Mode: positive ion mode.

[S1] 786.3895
+++ [over 50%]: 267.159 [C15H23O4+]	163.112 [C11H15O+]
++ [15 to 50%]: 268.163	249.146	231.137 [C15H19O2+]	221.154 [C14H21O2+]	213.128 [C15H17O+]	207.135	189.129 [C13H17O+]	179.108 [C11H15O2+]	173.097 [C12H13O+]	147.115	145.099	107.085 [C8H11+]	91.054 [C7H7+]
+ [up to 15%]: 203.142 [C14H19O+]	191.105 [C12H15O2+]	121.099
-> Likely Artesunate, CC1CCC2C(C)C(OC(=O)CCC(=O)O)OC3OC4(C)CCC1C32OO4 or a close isomer (C19H28O8, [2M+NH4]+). This ion alone may not settle the call. Observed at 338 s.

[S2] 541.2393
+++ [over 50%]: 287.124	130.069 [C6H12NS+]	97.065 [C6H9O+]
++ [15 to 50%]: 383.179	270.098	254.120 [C13H20NO2S+]	252.105 [C13H18NO2S+]	242.103	226.125 [C12H20NOS+]	114.048	113.041 [C6H9S+]
+ [up to 15%]: 385.172 [C16H33O6S2+ loss of C10H8N2]	384.189 [C16H34NO5S2+ loss of C10H7NO]	366.161	339.191	337.175	288.127	174.058 [C7H12NO2S+]
-> Tentative composition C26H41N2O6S2+. Observed at 343 s.
Ranked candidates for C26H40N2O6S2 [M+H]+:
  CC1(C)CC1C(=O)NC(=CCCCCSSCCCCC=C(NC(=O)C1CC1(C)C)C(=O)O)C(=O)O (in silico), p=20%
  other, p=80%

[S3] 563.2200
+++ [over 50%]: 563.225 [C26H40N2NaO6S2+ (precursor)]	467.163	423.175
++ [15 to 50%]: 545.212 [C26H38N2NaO5S2+ loss of H2O]	469.155	468.161	449.153	425.172	424.176	405.167	310.092	164.067 [C7H11NNaO2+]	154.064 [C11H8N+]	152.052
+ [up to 15%]: 452.175	294.112	261.133	250.119 [C15H17NNaO+]
-> Tentative composition C26H40N2NaO6S2+. This ion alone may not settle the call. Observed at 344 s.

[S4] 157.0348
+++ [over 50%]: 79.021 [C2H7OS+ loss of C2H6OS]
++ [15 to 50%]: 116.005
+ [up to 15%]: 153.958	125.012	118.999	117.002	113.966	110.876	108.996	108.975	107.990	107.144	100.990	85.118	81.016	80.024	78.891	75.102
-> Ion formula C4H13O2S2+; adduct and structure open. A better scan would help confirm this. Observed at 362 s.

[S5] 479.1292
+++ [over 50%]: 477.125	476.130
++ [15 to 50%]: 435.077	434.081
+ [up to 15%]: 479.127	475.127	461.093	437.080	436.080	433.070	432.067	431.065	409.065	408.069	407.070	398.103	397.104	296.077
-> Likely metal adduct ion. Observed at 369 s.

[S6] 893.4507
+++ [over 50%]: 861.428 [C46H61N4O12+ loss of CH4O]	153.138 [C9H17N2+]	152.130
++ [15 to 50%]: 893.450 [C47H65N4O13+ (precursor)]	862.429	859.406 [C46H59N4O12+ loss of CH6O]	844.423	505.215	454.219	452.209	184.118	163.117	154.146	151.123 [C9H15N2+]	151.074 [C9H11O2+]	124.114	95.070	95.047
-> Tentative composition C47H65N4O13+. Observed at 371 s.
Ranked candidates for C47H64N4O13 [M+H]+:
  COC1C=COC2(C)Oc3c(C)c(O)c4c(O)c(c(C=NN5CCN(C6CCCC6)CC5)c(O)c4c3C2=O)NC(=O)C(CO)=CC=CC(C)C(O)C(C)C(O)C(C)C(OC(C)=O)C1C, p=15%
  COC1C=COC2(C)Oc3c(C)c(O)c4c(O)c(c(C=NN5CCN(C6CCCC6)CC5)c(O)c4c3C2=O)NC(=O)C(C)=CC=CC(CO)C(O)C(C)C(O)C(C)C(OC(C)=O)C1C, p=10%
  COC1C=COC2(C)Oc3c(C)c(O)c4c(O)c(c(C=NN5CCN(C6CCCC6)CC5)c(O)c4c3C2=O)NC(=O)C(C)=CC=CC(C)C(O)C(C)C(O)C(C)C(OC(=O)CO)C1C, p=10%
  COC1C=COC2(C)Oc3c(C)c(O)c4c(O)c(c(C=NN5CCN(C6CCCC6)CC5)c(O)c4c3C2=O)NC(=O)C(C)=CC=CC(C)C(O)C(C)(O)C(O)C(C)C(OC(C)=O)C1C, p=4%
  COC1C=COC2(CO)Oc3c(C)c(O)c4c(O)c(c(C=NN5CCN(C6CCCC6)CC5)c(O)c4c3C2=O)NC(=O)C(C)=CC=CC(C)C(O)C(C)C(O)C(C)C(OC(C)=O)C1C, p=3%
  other, p=58%

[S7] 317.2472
+++ [over 50%]: 159.117 [C12H15+ loss of C9H18O2]
++ [15 to 50%]: 281.224 [C21H29+ loss of 2 H2O]	225.162	215.179 [C16H23+ loss of C5H10O2]	211.147	199.148 [C15H19+ loss of C6H14O2]	185.131 [C14H17+ loss of C7H16O2]	180.984	173.132 [C13H17+ loss of C8H16O2]	169.102 [C13H13+ loss of C8H20O2]	162.974	157.101 [C12H13+ loss of C9H20O2]	147.117 [C11H15+ loss of C10H18O2]	145.101 [C11H13+ loss of C10H20O2]	133.101 [C10H13+ loss of C11H20O2]	131.085 [C10H11+ loss of C11H22O2]	119.085 [C9H11+ loss of C12H22O2]	105.069 [C8H9+]
-> [M+H]+ of C21H32O2; a weak lead is pregnenolone, CC(=O)C1CCC2C3CC=C4CC(O)CCC4(C)C3CCC12C or something close to it. Class: Steroids and steroid derivatives. Observed at 377 s.
Ranked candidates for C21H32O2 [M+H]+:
  pregnenolone, CC(=O)C1CCC2C3CC=C4CC(O)CCC4(C)C3CCC12C, p=28%
  CCC1CC(=O)C2(C)CCC3C(CC=C4CC(O)CCC43C)C12, p=4%
  CC=C1CCC2C3CC=C4CC(O)CC(O)C4(C)C3CCC12C, p=3%
  CC12CCC(O)CC1=CCC1C2CCC2(C)C1CCC21CCO1, p=3%
  other, p=62%

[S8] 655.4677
+++ [over 50%]: 357.238 [C21H34NaO3+]	339.228 [C21H32NaO2+]
++ [15 to 50%]: 358.242	340.233
+ [up to 15%]: 367.234	359.213	343.124	341.231	285.199	281.221	270.854	249.145 [C13H22NaO3+]	217.079	170.007	167.919	138.104	134.980	101.002
-> [2M+Na]+ of C21H32O2; a weak lead is pregnenolone, CC(=O)C1CCC2C3CC=C4CC(O)CCC4(C)C3CCC12C or something close to it. Class: Steroids and steroid derivatives. This ion alone may not settle the call. Observed at 377 s.

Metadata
Mass spectrometer: maXis
Study design: A mixture of 137 standards at equimolar concentration was serially diluted 1:10 from 10 uM to 100 pM to build a calibration curve. Each sample was injected three times in positive mode, with blanks and solvent washes between runs.
Dose: 5uM
Method: maXis, positive mode
Run type: standard
Material: 137 standards mixture
Study: 137 Standards maXis No Background Positive
MassIVE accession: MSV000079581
